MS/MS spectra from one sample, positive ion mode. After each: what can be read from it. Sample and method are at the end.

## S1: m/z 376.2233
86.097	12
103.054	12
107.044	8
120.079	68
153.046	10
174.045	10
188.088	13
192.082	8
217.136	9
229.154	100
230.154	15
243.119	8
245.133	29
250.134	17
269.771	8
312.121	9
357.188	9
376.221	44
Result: Tentative composition C20H30N3O4+. Confidence 0.64. Elutes at 2.7 min.
Structure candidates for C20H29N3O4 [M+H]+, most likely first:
Phe-Pro-Ile, CCC(C)C(NC(=O)C1CCCN1C(=O)C(N)Cc1ccccc1)C(=O)O, p=39%
CC(C)C(NC(=O)C1CCN(C(=O)C(N)Cc2ccccc2)CC1)C(=O)O, p=7%
other, p=54%
Fragment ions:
m/z 86.097 C5H12N+
m/z 103.054 C8H7+
m/z 107.044 C2H7N2O3+
m/z 120.079 C8H10N+
m/z 229.154 C11H21N2O3+
m/z 245.133 C19H17+
m/z 376.221 C20H30N3O4+ precursor

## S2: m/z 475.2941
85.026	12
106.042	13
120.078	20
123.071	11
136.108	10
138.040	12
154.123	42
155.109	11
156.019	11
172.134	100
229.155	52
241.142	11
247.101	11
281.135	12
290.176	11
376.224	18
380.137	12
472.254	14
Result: C25H39N4O5+; most likely C25H38N4O5 as [M+H]+. No structure assigned. This scan alone may not settle the call. Confidence 0.93. Elutes at 2.7 min.
Structure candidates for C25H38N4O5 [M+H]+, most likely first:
CCC(C)C(NC(=O)C1CCCN1C(=O)C(Cc1ccccc1)NC(=O)C(N)C(C)C)C(=O)O (in silico), p=11%
CC(C)CC(NC(=O)C1CCCN1C(=O)C(Cc1ccccc1)NC(=O)C(N)C(C)C)C(=O)O (in silico), p=4%
other, p=85%
Fragment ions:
m/z 136.108 C4H14N3O2+
m/z 138.040 C3H8NO5+
m/z 154.123 C9H16NO+
m/z 172.134 C9H18NO2+
m/z 247.101 C8H15N4O5+
m/z 281.135 C15H21O5+
m/z 290.176 C17H24NO3+

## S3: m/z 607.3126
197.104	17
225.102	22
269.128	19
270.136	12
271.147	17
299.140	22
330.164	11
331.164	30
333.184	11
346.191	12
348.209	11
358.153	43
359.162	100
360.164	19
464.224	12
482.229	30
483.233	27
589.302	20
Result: Tentative composition C33H43N4O7+. Confidence 0.74. Elutes at 2.8 min.
Fragment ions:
m/z 225.102 C14H13N2O+
m/z 333.184 C23H25O2+
m/z 346.191 C22H24N3O+
m/z 348.209 C15H30N3O6+
m/z 358.153 C22H20N3O2+
m/z 483.233 C28H35O7+
m/z 589.302 C33H41N4O6+

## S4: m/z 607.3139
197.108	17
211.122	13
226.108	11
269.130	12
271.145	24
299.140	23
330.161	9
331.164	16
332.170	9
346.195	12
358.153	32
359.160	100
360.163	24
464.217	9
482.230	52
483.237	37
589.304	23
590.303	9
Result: Tentative composition C33H43N4O7+. Confidence 0.74. Elutes at 2.8 min.
Fragment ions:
m/z 197.108 C13H13N2+
m/z 211.122 C14H15N2+
m/z 346.195 C15H28N3O6+
m/z 358.153 C22H20N3O2+
m/z 483.237 C28H35O7+
m/z 589.304 C33H41N4O6+

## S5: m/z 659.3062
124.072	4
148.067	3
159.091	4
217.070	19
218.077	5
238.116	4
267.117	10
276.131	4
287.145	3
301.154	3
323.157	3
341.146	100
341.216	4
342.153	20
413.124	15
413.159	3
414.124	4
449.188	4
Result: C34H44N4NaO8+; most likely C17H22N2O4 as [2M+Na]+. No structure assigned. This ion alone may not settle the call. Confidence 0.89. Elutes at 2.8 min.

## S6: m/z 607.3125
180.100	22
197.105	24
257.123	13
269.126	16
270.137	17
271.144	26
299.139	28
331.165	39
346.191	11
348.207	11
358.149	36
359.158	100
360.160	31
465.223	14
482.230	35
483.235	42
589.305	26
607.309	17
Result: Tentative composition C33H43N4O7+. Confidence 0.74. Elutes at 2.8 min.
Fragment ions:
m/z 180.100 C10H14NO2+
m/z 197.105 C13H13N2+
m/z 257.123 C10H17N4O4+
m/z 348.207 C22H26N3O+
m/z 465.223 C28H33O6+
m/z 483.235 C28H35O7+
m/z 589.305 C33H41N4O6+
m/z 607.309 C33H43N4O7+ precursor

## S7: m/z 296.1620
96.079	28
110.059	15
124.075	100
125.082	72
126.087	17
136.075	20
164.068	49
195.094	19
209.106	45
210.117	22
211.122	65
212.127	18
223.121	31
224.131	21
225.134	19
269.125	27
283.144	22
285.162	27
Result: Ranked ion formulas (unconfirmed): C12H27NO5P+ 0.30. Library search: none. Elutes at 2.8 min.

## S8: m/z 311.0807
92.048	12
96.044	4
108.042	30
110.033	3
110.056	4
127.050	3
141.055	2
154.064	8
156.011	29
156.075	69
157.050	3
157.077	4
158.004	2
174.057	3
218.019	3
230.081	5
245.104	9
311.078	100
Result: [M+H]+ of C12H14N4O4S, probably Sulfadimethoxine, COc1cc(NS(=O)(=O)c2ccc(N)cc2)nc(OC)n1. Likely class: Benzene and substituted derivatives. Confidence 0.76. Elutes at 2.8 min.
Structure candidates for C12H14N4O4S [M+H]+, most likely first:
Sulfadimethoxine, COc1cc(NS(=O)(=O)c2ccc(N)cc2)nc(OC)n1, p=76%
sulphamoprine, COc1cc(OC)nc(NS(=O)(=O)c2ccc(N)cc2)n1, p=9%
Sulfadoxine, COc1ncnc(NS(=O)(=O)c2ccc(N)cc2)c1OC, p=5%
other, p=10%
Fragment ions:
m/z 92.048 C6H6N+ (*c1ccc(N)cc1)
m/z 96.044 C5H6NO+
m/z 127.050 C5H7N2O2+
m/z 156.011 C6H6NO2S+ (*S(=O)(=O)c1ccc(N)cc1)
m/z 156.075 C6H10N3O2+ (*Nc1cc(OC)nc(OC)n1)
m/z 174.057 C7H12NO2S+
m/z 245.104 C12H13N4O2+
m/z 311.078 C12H15N4O4S+ precursor

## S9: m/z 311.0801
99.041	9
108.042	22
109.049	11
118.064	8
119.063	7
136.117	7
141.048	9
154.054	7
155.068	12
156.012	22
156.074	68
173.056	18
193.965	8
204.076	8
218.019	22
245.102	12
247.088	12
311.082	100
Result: Composition C12H15N4O4S+; not identified further. Likely class: Benzene and substituted derivatives. Confidence 0.99. Elutes at 2.9 min.
Fragment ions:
m/z 118.064 C8H8N+
m/z 119.063 C4H11N2S+
m/z 141.048 C6H9N2S+
m/z 173.056 C6H9N2O4+
m/z 204.076 C10H10N3O2+
m/z 245.102 C12H13N4O2+
m/z 311.082 C12H15N4O4S+ precursor

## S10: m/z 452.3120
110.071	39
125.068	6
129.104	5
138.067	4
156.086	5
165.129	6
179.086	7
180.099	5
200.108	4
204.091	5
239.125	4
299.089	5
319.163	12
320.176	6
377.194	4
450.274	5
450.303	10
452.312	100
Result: Tentative composition C24H42N3O5+. This scan alone may not settle the call. Elutes at 2.9 min.

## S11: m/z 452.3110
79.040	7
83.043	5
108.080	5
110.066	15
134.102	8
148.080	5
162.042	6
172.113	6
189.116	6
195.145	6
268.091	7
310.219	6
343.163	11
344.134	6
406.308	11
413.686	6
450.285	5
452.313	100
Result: Composition C24H42N3O5+; not identified further. This scan alone may not settle the call. Elutes at 2.9 min.

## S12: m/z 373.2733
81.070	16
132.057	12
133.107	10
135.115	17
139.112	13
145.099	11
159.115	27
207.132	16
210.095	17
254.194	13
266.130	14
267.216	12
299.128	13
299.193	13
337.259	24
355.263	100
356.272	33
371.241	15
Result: Tentative composition C24H37O3+. Confidence 0.72. Elutes at 3.0 min.
Fragment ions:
m/z 81.070 C6H9+
m/z 135.115 C10H15+
m/z 139.112 C9H15O+
m/z 145.099 C11H13+
m/z 159.115 C12H15+
m/z 355.263 C24H35O2+

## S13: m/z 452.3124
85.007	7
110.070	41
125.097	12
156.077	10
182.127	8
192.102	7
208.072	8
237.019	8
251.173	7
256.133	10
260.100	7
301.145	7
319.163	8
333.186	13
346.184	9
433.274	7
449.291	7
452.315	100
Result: Low-mass fragments fit 125.097 C8H13O+. No confident formula. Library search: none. Elutes at 3.0 min.

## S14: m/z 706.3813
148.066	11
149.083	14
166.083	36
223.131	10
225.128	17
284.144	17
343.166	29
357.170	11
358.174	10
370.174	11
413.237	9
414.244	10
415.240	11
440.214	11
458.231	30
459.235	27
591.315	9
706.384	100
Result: Ranked ion formulas (unconfirmed): C37H56NO12+ 0.12. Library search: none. Elutes at 3.0 min.

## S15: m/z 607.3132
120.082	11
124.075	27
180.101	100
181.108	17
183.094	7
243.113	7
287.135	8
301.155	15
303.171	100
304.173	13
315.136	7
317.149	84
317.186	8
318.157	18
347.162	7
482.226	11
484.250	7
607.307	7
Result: C33H43N4O7+; most likely C33H42N4O7 as [M+H]+. No structure assigned. Likely class: Tetrapyrroles and derivatives. Confidence 0.84. Elutes at 3.0 min.
Fragment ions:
m/z 120.082 C8H10N+
m/z 124.075 C7H10NO+
m/z 180.101 C10H14NO2+
m/z 315.136 C22H19O2+
m/z 318.157 C20H20N3O+
m/z 347.162 C23H23O3+
m/z 484.250 C31H34NO4+
m/z 607.307 C33H43N4O7+ precursor

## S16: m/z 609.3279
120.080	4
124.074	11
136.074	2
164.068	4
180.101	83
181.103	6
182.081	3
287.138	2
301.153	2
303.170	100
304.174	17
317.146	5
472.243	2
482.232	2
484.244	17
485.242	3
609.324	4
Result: C33H45N4O7+; most likely C33H44N4O7 as [M+H]+. No structure assigned. Likely class: Tetrapyrroles and derivatives. Confidence 0.86. Elutes at 3.0 min.
Structure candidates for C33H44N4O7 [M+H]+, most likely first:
CCC1=C(C)C(Cc2[nH]c(Cc3[nH]c(CC4NC(=O)C(C)=C4CCO)c(C)c3CCC(=O)O)c(CCC(=O)O)c2C)NC1=O, p=30%
CC=C1C(=O)NC(Cc2[nH]c(Cc3[nH]c(=CC4NC(=O)C(C)C4CC)c(=CO)c3CCC(=O)O)c(CCC(=O)O)c2C)C1C, p=4%
CCC1C(=O)NC(Cc2[nH]c(Cc3[nH]c(C=C4NC(=O)C(C)C4CC)c(C)c3CCC(=O)O)c(CCC(=O)O)c2C)C1=CO, p=4%
other, p=62%
Fragment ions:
m/z 124.074 C7H10NO+
m/z 180.101 C10H14NO2+
m/z 609.324 C33H45N4O7+ precursor

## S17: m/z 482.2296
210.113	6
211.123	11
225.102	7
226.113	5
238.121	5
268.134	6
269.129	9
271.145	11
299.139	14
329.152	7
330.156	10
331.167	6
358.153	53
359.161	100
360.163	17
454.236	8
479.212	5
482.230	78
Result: C26H32N3O6+; most likely C26H31N3O6 as [M+H]+. No structure assigned. This scan alone may not settle the call. Confidence 0.70. Elutes at 3.0 min.
Fragment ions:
m/z 210.113 C11H16NO3+
m/z 211.123 C14H15N2+
m/z 225.102 C14H13N2O+
m/z 238.121 C16H16NO+
m/z 268.134 C17H18NO2+
m/z 329.152 C23H21O2+
m/z 454.236 C25H32N3O5+
m/z 482.230 C26H32N3O6+ precursor

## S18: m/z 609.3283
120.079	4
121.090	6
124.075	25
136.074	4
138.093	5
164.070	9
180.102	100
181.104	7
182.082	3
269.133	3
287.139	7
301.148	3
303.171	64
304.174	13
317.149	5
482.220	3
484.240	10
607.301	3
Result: C33H45N4O7+; most likely C33H44N4O7 as [M+H]+. No structure assigned. Likely class: Tetrapyrroles and derivatives. Confidence 0.84. Elutes at 3.0 min.
Structure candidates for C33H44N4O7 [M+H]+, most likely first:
CCC1=C(C)C(Cc2[nH]c(Cc3[nH]c(CC4NC(=O)C(C)=C4CCO)c(C)c3CCC(=O)O)c(CCC(=O)O)c2C)NC1=O, p=30%
CC=C1C(=O)NC(Cc2[nH]c(Cc3[nH]c(=CC4NC(=O)C(C)C4CC)c(=CO)c3CCC(=O)O)c(CCC(=O)O)c2C)C1C, p=4%
CCC1C(=O)NC(Cc2[nH]c(Cc3[nH]c(C=C4NC(=O)C(C)C4CC)c(C)c3CCC(=O)O)c(CCC(=O)O)c2C)C1=CO, p=4%
other, p=62%
Fragment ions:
m/z 120.079 C8H10N+
m/z 124.075 C7H10NO+
m/z 164.070 C9H10NO2+
m/z 180.102 C10H14NO2+

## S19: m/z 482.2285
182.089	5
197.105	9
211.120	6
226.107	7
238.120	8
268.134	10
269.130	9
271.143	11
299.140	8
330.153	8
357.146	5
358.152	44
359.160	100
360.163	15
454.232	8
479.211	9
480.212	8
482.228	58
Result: Tentative composition C26H32N3O6+. This scan alone may not settle the call. Confidence 0.77. Elutes at 3.0 min.
Fragment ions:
m/z 182.089 C8H12N3O2+
m/z 197.105 C13H13N2+
m/z 211.120 C14H15N2+
m/z 226.107 C11H16NO4+
m/z 238.120 C16H16NO+
m/z 268.134 C17H18NO2+
m/z 271.143 C16H19N2O2+
m/z 454.232 C25H32N3O5+
m/z 482.228 C26H32N3O6+ precursor

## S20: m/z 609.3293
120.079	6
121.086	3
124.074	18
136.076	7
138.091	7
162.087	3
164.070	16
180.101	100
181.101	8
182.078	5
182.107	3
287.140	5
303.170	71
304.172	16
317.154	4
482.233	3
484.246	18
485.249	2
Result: C33H45N4O7+; most likely C33H44N4O7 as [M+H]+. No structure assigned. Likely class: Tetrapyrroles and derivatives. This scan alone may not settle the call. Confidence 0.81. Elutes at 3.0 min.
Structure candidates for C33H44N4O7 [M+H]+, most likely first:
CCC1=C(C)C(Cc2[nH]c(Cc3[nH]c(CC4NC(=O)C(C)=C4CCO)c(C)c3CCC(=O)O)c(CCC(=O)O)c2C)NC1=O, p=25%
CC=C1C(=O)NC(Cc2[nH]c(Cc3[nH]c(=CC4NC(=O)C(C)C4CC)c(=CO)c3CCC(=O)O)c(CCC(=O)O)c2C)C1C, p=3%
CCC1C(=O)NC(Cc2[nH]c(Cc3[nH]c(C=C4NC(=O)C(C)C4CC)c(C)c3CCC(=O)O)c(CCC(=O)O)c2C)C1=CO, p=3%
other, p=69%
Fragment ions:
m/z 120.079 C8H10N+
m/z 124.074 C7H10NO+
m/z 136.076 C8H10NO+
m/z 138.091 C8H12NO+
m/z 164.070 C9H10NO2+
m/z 180.101 C10H14NO2+
m/z 181.101 C14H13+

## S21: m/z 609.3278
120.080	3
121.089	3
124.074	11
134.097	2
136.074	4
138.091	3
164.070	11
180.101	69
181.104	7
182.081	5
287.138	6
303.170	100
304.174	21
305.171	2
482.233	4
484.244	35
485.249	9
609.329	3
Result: C33H45N4O7+; most likely C33H44N4O7 as [M+H]+. No structure assigned. Likely class: Tetrapyrroles and derivatives. Confidence 0.84. Elutes at 3.0 min.
Structure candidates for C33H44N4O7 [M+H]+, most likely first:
CCC1=C(C)C(Cc2[nH]c(Cc3[nH]c(CC4NC(=O)C(C)=C4CCO)c(C)c3CCC(=O)O)c(CCC(=O)O)c2C)NC1=O, p=30%
CC=C1C(=O)NC(Cc2[nH]c(Cc3[nH]c(=CC4NC(=O)C(C)C4CC)c(=CO)c3CCC(=O)O)c(CCC(=O)O)c2C)C1C, p=4%
CCC1C(=O)NC(Cc2[nH]c(Cc3[nH]c(C=C4NC(=O)C(C)C4CC)c(C)c3CCC(=O)O)c(CCC(=O)O)c2C)C1=CO, p=4%
other, p=62%
Fragment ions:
m/z 124.074 C7H10NO+
m/z 164.070 C9H10NO2+
m/z 180.101 C10H14NO2+
m/z 182.081 C9H12NO3+
m/z 287.138 C16H19N2O3+
m/z 609.329 C33H45N4O7+ precursor

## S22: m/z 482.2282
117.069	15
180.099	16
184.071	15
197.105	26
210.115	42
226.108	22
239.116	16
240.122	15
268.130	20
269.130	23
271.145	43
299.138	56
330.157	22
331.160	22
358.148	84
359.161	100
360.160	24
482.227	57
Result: C26H32N3O6+; most likely C26H31N3O6 as [M+H]+. No structure assigned. This scan alone may not settle the call. Confidence 0.72. Elutes at 3.0 min.
Fragment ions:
m/z 117.069 C9H9+
m/z 184.071 C7H10N3O3+
m/z 197.105 C13H13N2+
m/z 226.108 C11H16NO4+
m/z 239.116 C15H15N2O+
m/z 240.122 C12H18NO4+
m/z 330.157 C21H20N3O+
m/z 331.160 C18H23N2O4+
m/z 360.160 C23H22NO3+
m/z 482.227 C26H32N3O6+ precursor

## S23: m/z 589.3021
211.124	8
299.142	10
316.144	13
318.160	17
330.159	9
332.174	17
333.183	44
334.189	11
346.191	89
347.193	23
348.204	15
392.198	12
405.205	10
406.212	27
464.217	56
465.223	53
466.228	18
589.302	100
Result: C33H41N4O6+; most likely C33H40N4O6 as [M+H]+. No structure assigned. Likely class: Tetrapyrroles and derivatives. Confidence 0.83. Elutes at 3.1 min.
Structure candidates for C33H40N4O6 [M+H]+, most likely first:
CC=C1C(=CC2=NC(=Cc3[nH]c(CC4NC(=O)C(CC)=C4C)c(C)c3CCC(=O)O)C(CCC(=O)O)=C2C)NC(=O)C1C (in silico), p=10%
other, p=90%
Fragment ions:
m/z 211.124 C14H15N2+
m/z 299.142 C22H19O+
m/z 316.144 C20H18N3O+
m/z 318.160 C20H20N3O+
m/z 330.159 C21H20N3O+
m/z 332.174 C21H22N3O+
m/z 333.183 C23H25O2+
m/z 348.204 C22H26N3O+
m/z 405.205 C26H29O4+
m/z 465.223 C28H33O6+
m/z 589.302 C33H41N4O6+ precursor

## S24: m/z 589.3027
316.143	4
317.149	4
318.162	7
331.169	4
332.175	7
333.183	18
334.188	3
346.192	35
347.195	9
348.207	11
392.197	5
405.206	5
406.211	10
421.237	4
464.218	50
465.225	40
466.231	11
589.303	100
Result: C33H41N4O6+; most likely C33H40N4O6 as [M+H]+. No structure assigned. Likely class: Tetrapyrroles and derivatives. Confidence 0.83. Elutes at 3.1 min.
Structure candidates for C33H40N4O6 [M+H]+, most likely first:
CC=C1C(=CC2=NC(=Cc3[nH]c(CC4NC(=O)C(CC)=C4C)c(C)c3CCC(=O)O)C(CCC(=O)O)=C2C)NC(=O)C1C (in silico), p=10%
other, p=90%
Fragment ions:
m/z 316.143 C20H18N3O+
m/z 331.169 C23H23O2+
m/z 332.175 C21H22N3O+
m/z 333.183 C23H25O2+
m/z 465.225 C28H33O6+
m/z 589.303 C33H41N4O6+ precursor

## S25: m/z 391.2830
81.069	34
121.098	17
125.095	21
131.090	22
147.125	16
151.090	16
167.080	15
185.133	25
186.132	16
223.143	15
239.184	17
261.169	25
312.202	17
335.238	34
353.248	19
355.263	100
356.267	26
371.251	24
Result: Tentative composition C24H39O4+. Much of the strong signal is not assigned to this ion. Elutes at 3.1 min.

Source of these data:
Organism: Homo sapiens
Acquired on: maXis
This injection: method: reverse phase C18, ESI positive, maXis II; extract: methanol-water (1:1); clinical group: liver cirrhosis; material: feces
Project: twin study
Tags: fecal, NAFLD, twins
Accession: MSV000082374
